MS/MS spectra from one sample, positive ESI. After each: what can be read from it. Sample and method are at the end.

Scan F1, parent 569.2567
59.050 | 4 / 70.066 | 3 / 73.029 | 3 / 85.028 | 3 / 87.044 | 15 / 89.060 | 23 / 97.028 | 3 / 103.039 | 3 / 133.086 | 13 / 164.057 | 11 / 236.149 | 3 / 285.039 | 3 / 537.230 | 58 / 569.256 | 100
Losses from the precursor: CH4O to 537.230. Low-mass fragments fit 103.039 C4H7O3+, 89.060 C4H9O2+, 87.044 C4H7O2+, 85.028 C4H5O2+, 73.029 C3H5O2+, 70.066 C4H8N+, 59.050 C3H7O+. Often a marker: 89.060 (polyethylene glycol unit); isomers are possible. Formula: undetermined. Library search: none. Observed at 2.7 min.

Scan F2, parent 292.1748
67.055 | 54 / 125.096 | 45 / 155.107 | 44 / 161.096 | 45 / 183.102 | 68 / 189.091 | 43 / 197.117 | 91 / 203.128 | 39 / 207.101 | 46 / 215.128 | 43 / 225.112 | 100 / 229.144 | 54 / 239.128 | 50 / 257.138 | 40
Ion formula probably C13H26NO6+. Observed at 2.7 min.
Assigned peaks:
67.055 C5H7+
125.096 C8H13O+
155.107 C9H15O2+
161.096 C11H13O+
183.102 C10H15O3+
189.091 C12H13O2+
197.117 C11H17O3+
203.128 C10H19O4+
207.101 C12H15O3+
215.128 C11H19O4+
225.112 C12H17O4+
229.144 C12H21O4+
239.128 C13H19O4+
257.138 C13H21O5+

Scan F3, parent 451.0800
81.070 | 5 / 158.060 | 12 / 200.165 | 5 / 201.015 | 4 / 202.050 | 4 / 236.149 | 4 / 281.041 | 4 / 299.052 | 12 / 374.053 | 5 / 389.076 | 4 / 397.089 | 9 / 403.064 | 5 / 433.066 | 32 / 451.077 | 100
Low-mass fragments fit 81.070 C6H9+. Formula: undetermined. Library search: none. Observed at 2.7 min.

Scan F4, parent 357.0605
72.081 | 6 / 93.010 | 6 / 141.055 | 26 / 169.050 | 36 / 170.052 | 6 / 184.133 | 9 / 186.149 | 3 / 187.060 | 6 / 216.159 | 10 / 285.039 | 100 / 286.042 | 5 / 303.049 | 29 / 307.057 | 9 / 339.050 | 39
Losses from the precursor: H2O to 339.050. Formula candidates: C10H19N2O8P2+ 0.68. The first would be C10H18N2O8P2 as [M+H]+. Assuming C10H19N2O8P2+: fragment formulas: 339.050 C10H17N2O7P2+, 303.049 C7H17N2O7P2+, 285.039 C7H15N2O6P2+, 187.060 C8H11O5+, 184.133 C10H18NO2+, 169.050 C8H9O4+, 141.055 C7H9O3+, 72.081 C4H10N+. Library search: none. Observed at 2.7 min.

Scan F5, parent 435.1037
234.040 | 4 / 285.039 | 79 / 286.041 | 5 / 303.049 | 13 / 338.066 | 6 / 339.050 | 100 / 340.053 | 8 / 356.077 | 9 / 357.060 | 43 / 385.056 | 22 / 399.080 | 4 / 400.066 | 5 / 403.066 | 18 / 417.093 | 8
Formula candidates: C19H19N2O10+ 0.51; C20H23N2O5S2+ 0.08. The first would be C19H18N2O10 as [M+H]+. Assuming C19H19N2O10+: peaks explained: 417.093 C19H17N2O9+, 400.066 C19H14NO9+, 357.060 C18H13O8+, 356.077 C18H14NO7+, 339.050 C18H11O7+, 338.066 C18H12NO6+, 303.049 C15H11O7+, 285.039 C15H9O6+. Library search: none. Observed at 2.7 min.

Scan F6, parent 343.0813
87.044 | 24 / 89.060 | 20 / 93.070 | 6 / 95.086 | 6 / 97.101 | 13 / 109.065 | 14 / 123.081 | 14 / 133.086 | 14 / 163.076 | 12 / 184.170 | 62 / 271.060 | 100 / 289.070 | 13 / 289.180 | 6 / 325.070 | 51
Ion formula probably C18H15O7+. Observed at 2.7 min.
Assigned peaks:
87.044 C4H7O2+
93.070 C7H9+
109.065 C7H9O+
163.076 C10H11O2+
271.060 C15H11O5+
289.070 C15H13O6+
325.070 C18H13O6+

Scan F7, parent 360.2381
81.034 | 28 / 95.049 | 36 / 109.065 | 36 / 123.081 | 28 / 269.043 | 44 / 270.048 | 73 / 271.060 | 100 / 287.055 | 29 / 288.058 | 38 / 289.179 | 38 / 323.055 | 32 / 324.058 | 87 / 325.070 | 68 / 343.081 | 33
Ion C18H34NO6+, likely [M+NH4]+ of C18H30O6; structure open. This scan alone may not settle the call. Observed at 2.8 min.
Assigned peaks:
81.034 C5H5O+
95.049 C6H7O+
109.065 C7H9O+
123.081 C8H11O+
289.179 C18H25O3+

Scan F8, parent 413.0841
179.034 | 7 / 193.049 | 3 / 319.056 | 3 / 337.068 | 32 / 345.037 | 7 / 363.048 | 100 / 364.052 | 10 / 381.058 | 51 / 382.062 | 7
Ion C19H18NaO9+, likely [M+Na]+ of C19H18O9; structure open. Observed at 2.8 min.
Assigned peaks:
179.034 C9H7O4+
337.068 C17H14NaO6+
381.058 C18H14NaO8+

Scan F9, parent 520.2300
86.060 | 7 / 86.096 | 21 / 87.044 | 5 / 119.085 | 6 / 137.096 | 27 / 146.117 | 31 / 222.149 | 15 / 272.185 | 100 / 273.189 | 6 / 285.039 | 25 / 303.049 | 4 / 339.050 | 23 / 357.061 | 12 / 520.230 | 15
Low-mass fragments fit 119.085 C9H11+, 87.044 C4H7O2+, 86.096 C5H12N+, 86.060 C4H8NO+. Often a marker: 86.096 (leucine or isoleucine immonium); isomers are possible. Formula candidates: C28H35NNaO7+ 0.17; C30H34NO7+ 0.09. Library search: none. Observed at 2.8 min.

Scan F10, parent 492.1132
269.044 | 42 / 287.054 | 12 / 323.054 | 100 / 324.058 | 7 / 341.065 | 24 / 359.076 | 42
Tentatively Cc1cc(O)c(CO)c2c1C(=O)Oc1c(COC(=O)C=CC(=O)O)c(O)c(C(=O)O)c(C)c1O2 or a related isomer (C22H18O12, [M+NH4]+). Class: Depsides and depsidones. Observed at 2.8 min.
Ranked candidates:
Cc1cc(O)c(CO)c2c1C(=O)Oc1c(COC(=O)C=CC(=O)O)c(O)c(C(=O)O)c(C)c1O2 as [M+NH4]+ (0.39)
Cc1cc(O)c(CO)c2c1C(=O)Oc1c(CO)c(O)c(C(=O)NC(CC(=O)O)C(=O)O)c(C)c1O2 as [M+H]+ (in silico) (0.09)
none of these (0.52)
Assigned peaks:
269.044 C15H9O5+
287.054 C15H11O6+
323.054 C18H11O6+
341.065 C18H13O7+
359.076 C18H15O8+

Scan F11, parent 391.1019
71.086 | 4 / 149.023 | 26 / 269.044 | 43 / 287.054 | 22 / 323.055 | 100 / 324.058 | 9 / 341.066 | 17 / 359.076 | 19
Likely COCc1c(O)c(C(=O)O)c(C)c2c1OC(=O)c1c(C)cc(O)c(CO)c1O2 or a close isomer (C19H18O9, [M+H]+). Observed at 2.8 min.
Ranked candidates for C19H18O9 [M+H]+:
COCc1c(O)c(C(=O)O)c(C)c2c1OC(=O)c1c(C)cc(O)c(CO)c1O2 (0.37)
COCc1c(O)cc(C)c2c1Oc1c(C)c(C(=O)O)c(O)c(CO)c1OC2=O (in silico) (0.04)
none of these (0.59)
Assigned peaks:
71.086 C5H11+
149.023 C8H5O3+
269.044 C15H9O5+
287.054 C15H11O6+
323.055 C18H11O6+
341.066 C18H13O7+
359.076 C18H15O8+

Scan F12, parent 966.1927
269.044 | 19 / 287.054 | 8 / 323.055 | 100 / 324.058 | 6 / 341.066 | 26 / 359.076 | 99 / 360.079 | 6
Likely Cc1cc(O)c(CO)c2c1C(=O)Oc1c(COC(=O)C=CC(=O)O)c(O)c(C(=O)O)c(C)c1O2 or a close isomer (C22H18O12, [2M+NH4]+). Class: Depsides and depsidones. This ion alone may not settle the call. Observed at 2.8 min.
Assigned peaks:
269.044 C15H9O5+
287.054 C15H11O6+
323.055 C18H11O6+
341.066 C18H13O7+
359.076 C18H15O8+

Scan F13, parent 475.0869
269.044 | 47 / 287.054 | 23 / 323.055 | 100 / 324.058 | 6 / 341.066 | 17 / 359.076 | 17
Likely Cc1cc(O)c(CO)c2c1C(=O)Oc1c(COC(=O)C=CC(=O)O)c(O)c(C(=O)O)c(C)c1O2 or a close isomer (C22H18O12, [M+H]+). Class: Depsides and depsidones. Observed at 2.8 min.
Ranked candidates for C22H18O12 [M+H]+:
Cc1cc(O)c(CO)c2c1C(=O)Oc1c(COC(=O)C=CC(=O)O)c(O)c(C(=O)O)c(C)c1O2 (0.45)
none of these (0.55)
Assigned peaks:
269.044 C15H9O5+
287.054 C15H11O6+
323.055 C18H11O6+
341.066 C18H13O7+
359.076 C18H15O8+

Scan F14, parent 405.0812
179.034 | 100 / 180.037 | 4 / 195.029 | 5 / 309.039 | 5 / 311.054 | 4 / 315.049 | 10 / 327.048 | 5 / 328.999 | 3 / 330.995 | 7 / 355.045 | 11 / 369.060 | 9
Ion formula probably C19H17O10+. Observed at 2.8 min.
Assigned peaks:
179.034 C9H7O4+
195.029 C9H7O5+
309.039 C17H9O6+
315.049 C16H11O7+
327.048 C17H11O7+
355.045 C18H11O8+
369.060 C19H13O8+

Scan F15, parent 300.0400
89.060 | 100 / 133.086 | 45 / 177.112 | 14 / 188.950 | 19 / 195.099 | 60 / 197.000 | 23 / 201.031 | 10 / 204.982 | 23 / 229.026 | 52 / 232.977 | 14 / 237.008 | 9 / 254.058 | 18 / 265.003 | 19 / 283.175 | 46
Losses from the precursor: H2O + NH3 to 265.003. Low-mass fragments fit 89.060 C4H9O2+. Often a marker: 89.060 (polyethylene glycol unit); isomers are possible. Formula: undetermined. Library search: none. Observed at 2.8 min.

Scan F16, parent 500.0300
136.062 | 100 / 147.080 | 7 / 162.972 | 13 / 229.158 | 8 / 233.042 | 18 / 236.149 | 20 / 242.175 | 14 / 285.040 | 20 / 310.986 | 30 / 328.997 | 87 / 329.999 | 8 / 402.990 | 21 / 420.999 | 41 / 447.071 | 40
Formula: undetermined. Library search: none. Observed at 2.9 min.

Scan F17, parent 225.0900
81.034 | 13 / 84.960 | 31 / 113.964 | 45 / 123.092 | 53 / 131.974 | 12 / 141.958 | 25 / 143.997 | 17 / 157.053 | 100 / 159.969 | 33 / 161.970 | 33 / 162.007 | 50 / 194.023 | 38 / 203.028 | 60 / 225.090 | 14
Low-mass fragments fit 123.092 C7H11N2+. Formula: undetermined. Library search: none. Observed at 2.9 min.

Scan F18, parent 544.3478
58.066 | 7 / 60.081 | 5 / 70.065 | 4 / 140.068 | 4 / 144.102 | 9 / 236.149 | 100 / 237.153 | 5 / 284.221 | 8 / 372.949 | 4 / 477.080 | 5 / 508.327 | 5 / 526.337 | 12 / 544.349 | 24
Ion C28H50NO9+, likely [M+H]+ of C28H49NO9; structure open. Observed at 2.9 min.
Assigned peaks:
58.066 C3H8N+
60.081 C3H10N+
144.102 C7H14NO2+
236.149 C10H22NO5+
284.221 C16H30NO3+
508.327 C28H46NO7+
526.337 C28H48NO8+
544.349 C28H50NO9+ (precursor)

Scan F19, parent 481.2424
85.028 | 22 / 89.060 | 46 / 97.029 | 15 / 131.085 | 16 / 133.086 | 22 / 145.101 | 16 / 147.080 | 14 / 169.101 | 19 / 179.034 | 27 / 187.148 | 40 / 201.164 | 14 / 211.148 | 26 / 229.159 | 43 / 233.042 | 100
The ion is C25H37O9+. This scan alone may not settle the call. Observed at 2.9 min.
Assigned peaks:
85.028 C4H5O2+
89.060 C4H9O2+
97.029 C5H5O2+
131.085 C10H11+
133.086 C6H13O3+
145.101 C11H13+
147.080 C10H11O+
169.101 C13H13+
179.034 C9H7O4+
187.148 C14H19+
201.164 C15H21+
211.148 C16H19+
229.159 C16H21O+

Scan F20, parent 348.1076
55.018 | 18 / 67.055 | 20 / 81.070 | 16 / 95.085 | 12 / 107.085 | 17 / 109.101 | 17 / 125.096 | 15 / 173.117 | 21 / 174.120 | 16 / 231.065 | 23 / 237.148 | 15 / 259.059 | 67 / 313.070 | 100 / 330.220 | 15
Ion formula probably C17H18NO7+. This ion alone may not settle the call. Observed at 2.9 min.
Assigned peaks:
55.018 C3H3O+
67.055 C5H7+
81.070 C6H9+
95.085 C7H11+
107.085 C8H11+
109.101 C8H13+
125.096 C8H13O+
231.065 C13H11O4+
259.059 C14H11O5+
313.070 C17H13O6+

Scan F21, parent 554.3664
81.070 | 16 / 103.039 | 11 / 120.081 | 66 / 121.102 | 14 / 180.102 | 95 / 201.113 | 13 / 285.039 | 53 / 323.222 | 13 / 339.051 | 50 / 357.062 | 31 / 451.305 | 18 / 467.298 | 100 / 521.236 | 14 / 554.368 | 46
Ion C30H52NO8+, likely [M+H]+ of C30H51NO8; structure open. This scan alone may not settle the call. Observed at 2.9 min.
Assigned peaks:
81.070 C6H9+
103.039 C4H7O3+
120.081 C8H10N+
121.102 C9H13+
180.102 C10H14NO2+
201.113 C10H17O4+
323.222 C19H31O4+
451.305 C26H43O6+
467.298 C26H43O7+
554.368 C30H52NO8+ (precursor)

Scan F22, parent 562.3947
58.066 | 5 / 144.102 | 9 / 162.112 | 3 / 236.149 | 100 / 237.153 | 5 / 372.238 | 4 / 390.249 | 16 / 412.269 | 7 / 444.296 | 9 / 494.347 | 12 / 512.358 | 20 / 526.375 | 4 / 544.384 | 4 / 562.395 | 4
Ion formula probably C29H56NO9+. Observed at 2.9 min.
Assigned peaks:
58.066 C3H8N+
144.102 C7H14NO2+
236.149 C10H22NO5+
372.238 C19H34NO6+
390.249 C19H36NO7+
444.296 C23H42NO7+
494.347 C28H48NO6+
512.358 C28H50NO7+
526.375 C29H52NO7+
562.395 C29H56NO9+ (precursor)

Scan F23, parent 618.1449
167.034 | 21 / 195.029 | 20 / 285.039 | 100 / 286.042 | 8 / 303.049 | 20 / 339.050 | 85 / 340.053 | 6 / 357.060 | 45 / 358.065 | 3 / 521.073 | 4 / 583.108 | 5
Formula candidates: C28H28NO15+ 0.51; C20H34N3O15P2+ 0.19. Assuming C28H28NO15+: fragment formulas: 583.108 C28H23O14+, 521.073 C26H17O12+, 357.060 C18H13O8+, 339.050 C18H11O7+, 303.049 C15H11O7+, 285.039 C15H9O6+, 195.029 C9H7O5+, 167.034 C8H7O4+. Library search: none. Observed at 2.9 min.

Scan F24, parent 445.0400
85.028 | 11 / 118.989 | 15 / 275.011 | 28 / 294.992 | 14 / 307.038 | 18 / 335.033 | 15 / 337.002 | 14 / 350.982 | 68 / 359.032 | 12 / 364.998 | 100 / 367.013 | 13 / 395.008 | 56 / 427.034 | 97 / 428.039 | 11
Low-mass fragments fit 85.028 C4H5O2+. Formula: undetermined. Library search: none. Observed at 2.9 min.

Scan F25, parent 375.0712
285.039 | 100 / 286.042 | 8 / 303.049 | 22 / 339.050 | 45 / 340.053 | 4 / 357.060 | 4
Tentatively Protocetraric acid, Cc1cc(O)c(C=O)c2c1C(=O)Oc1c(CO)c(O)c(C(=O)O)c(C)c1O2 (C18H14O9, [M+H]+). Observed at 3.0 min.
Ranked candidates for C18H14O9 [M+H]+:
Protocetraric acid, Cc1cc(O)c(C=O)c2c1C(=O)Oc1c(CO)c(O)c(C(=O)O)c(C)c1O2 (0.59)
none of these (0.41)
Assigned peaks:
285.039 C15H9O6+
303.049 C15H11O7+
339.050 C18H11O7+
357.060 C18H13O8+

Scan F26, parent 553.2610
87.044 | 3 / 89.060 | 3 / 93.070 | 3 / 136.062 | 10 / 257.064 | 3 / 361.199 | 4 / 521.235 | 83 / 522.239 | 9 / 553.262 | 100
Ion formula probably C26H42NaO11+. Observed at 3.0 min.
Assigned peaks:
521.235 C25H38NaO10+
553.262 C26H42NaO11+ (precursor)

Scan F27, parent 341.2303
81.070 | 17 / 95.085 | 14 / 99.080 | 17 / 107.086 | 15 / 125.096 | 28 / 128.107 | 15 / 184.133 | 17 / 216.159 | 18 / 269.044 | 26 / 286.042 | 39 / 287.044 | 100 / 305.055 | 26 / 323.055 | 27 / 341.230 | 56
Ion formula probably C19H33O5+. This scan alone may not settle the call. Much of the strong signal is not assigned to this ion. Observed at 3.0 min.

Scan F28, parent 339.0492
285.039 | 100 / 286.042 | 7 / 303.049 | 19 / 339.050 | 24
Ion formula probably C18H11O7+. Observed at 3.0 min.
Assigned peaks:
285.039 C15H9O6+
339.050 C18H11O7+ (precursor)

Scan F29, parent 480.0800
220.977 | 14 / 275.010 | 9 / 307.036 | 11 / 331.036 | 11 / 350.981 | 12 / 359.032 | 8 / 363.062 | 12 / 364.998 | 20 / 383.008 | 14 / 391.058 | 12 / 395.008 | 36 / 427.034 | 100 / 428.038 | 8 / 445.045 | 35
Reads as iron adduct ion (FeC16H26NO12+). Observed at 3.0 min.

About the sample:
Source given for the study: environmental samples
Acquired on: Q Exactive
Preparation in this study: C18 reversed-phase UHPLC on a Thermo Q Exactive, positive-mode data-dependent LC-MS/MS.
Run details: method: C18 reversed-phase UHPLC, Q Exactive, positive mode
Data set: EMP 500 Metabolomics
Repository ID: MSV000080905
